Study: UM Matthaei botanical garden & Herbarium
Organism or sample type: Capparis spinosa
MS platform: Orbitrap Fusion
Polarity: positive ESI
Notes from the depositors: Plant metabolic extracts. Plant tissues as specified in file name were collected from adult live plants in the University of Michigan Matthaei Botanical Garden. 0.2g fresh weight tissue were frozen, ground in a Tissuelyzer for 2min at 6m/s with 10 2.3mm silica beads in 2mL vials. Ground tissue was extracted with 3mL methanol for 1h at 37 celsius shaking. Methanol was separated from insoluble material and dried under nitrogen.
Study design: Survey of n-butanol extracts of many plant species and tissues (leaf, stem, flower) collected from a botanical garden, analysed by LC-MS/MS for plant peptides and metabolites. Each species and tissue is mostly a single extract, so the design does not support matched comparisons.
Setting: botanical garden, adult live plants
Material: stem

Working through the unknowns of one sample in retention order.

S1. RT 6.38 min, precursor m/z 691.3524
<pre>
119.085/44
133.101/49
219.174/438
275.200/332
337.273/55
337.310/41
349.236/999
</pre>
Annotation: Ion formula probably C33H55O15+. This scan alone may not settle the call. (p = 0.75).
Peak assignments: 349.236 = C21H33O4+; 337.310 = C22H41O2+; 337.273 = C21H37O3+; 275.200 = C18H27O2+; 219.174 = C15H23O+; 133.101 = C10H13+; 119.085 = C9H11+

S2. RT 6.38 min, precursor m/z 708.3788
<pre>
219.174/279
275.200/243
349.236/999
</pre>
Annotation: Ion formula probably C33H58NO15+. (p = 0.60).
Peak assignments: 349.236 = C21H33O4+; 275.200 = C18H27O2+; 219.174 = C15H23O+

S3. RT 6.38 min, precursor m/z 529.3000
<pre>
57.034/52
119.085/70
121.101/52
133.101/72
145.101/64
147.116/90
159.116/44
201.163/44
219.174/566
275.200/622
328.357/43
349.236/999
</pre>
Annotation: Ion formula probably C27H45O10+. This scan alone may not settle the call. (p = 0.71).
Peak assignments: 349.236 = C21H33O4+; 275.200 = C18H27O2+; 219.174 = C15H23O+; 201.163 = C15H21+; 159.116 = C12H15+; 147.116 = C11H15+; 145.101 = C11H13+; 133.101 = C10H13+; 121.101 = C9H13+; 119.085 = C9H11+; 57.034 = C3H5O+

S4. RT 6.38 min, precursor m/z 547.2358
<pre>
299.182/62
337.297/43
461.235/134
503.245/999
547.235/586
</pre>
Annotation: Ion formula probably C23H40NaO13+. (p = 0.59).
Peak assignments: 547.235 = C23H40NaO13+ precursor; 503.245 = C22H40NaO11+ (loss of CO2); 461.235 = C20H38NaO10+ (loss of C3H2O3); 299.182 = C14H28NaO5+

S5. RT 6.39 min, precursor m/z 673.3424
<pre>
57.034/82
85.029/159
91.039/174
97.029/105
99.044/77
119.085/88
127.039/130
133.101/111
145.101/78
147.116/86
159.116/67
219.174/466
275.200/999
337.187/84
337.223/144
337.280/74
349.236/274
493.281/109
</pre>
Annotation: Ion formula probably C33H53O14+. (p = 0.78).
Peak assignments: 493.281 = C27H41O8+; 349.236 = C21H33O4+; 337.223 = C16H33O7+; 337.187 = C15H29O8+; 275.200 = C18H27O2+; 219.174 = C15H23O+; 159.116 = C12H15+; 147.116 = C11H15+; 145.101 = C11H13+; 133.101 = C10H13+; 127.039 = C6H7O3+; 119.085 = C9H11+; 99.044 = C5H7O2+; 97.029 = C5H5O2+; 91.039 = C3H7O3+; 85.029 = C4H5O2+; 57.034 = C3H5O+

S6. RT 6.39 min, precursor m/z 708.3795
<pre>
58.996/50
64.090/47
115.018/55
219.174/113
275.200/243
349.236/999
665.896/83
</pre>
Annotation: Ion formula probably C33H58NO15+. (p = 0.60).
Peak assignments: 349.236 = C21H33O4+; 275.200 = C18H27O2+; 219.174 = C15H23O+

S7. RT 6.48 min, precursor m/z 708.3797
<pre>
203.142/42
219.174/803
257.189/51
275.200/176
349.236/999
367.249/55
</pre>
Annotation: Ion formula probably C33H58NO15+. (p = 0.60).
Peak assignments: 367.249 = C21H35O5+; 349.236 = C21H33O4+; 275.200 = C18H27O2+; 257.189 = C18H25O+; 219.174 = C15H23O+

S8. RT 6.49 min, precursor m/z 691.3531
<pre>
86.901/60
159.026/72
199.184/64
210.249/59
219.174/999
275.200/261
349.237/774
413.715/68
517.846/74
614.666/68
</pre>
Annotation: Ion formula probably C33H55O15+. This scan alone may not settle the call. (p = 0.73).
Peak assignments: 349.237 = C21H33O4+; 275.200 = C18H27O2+; 219.174 = C15H23O+
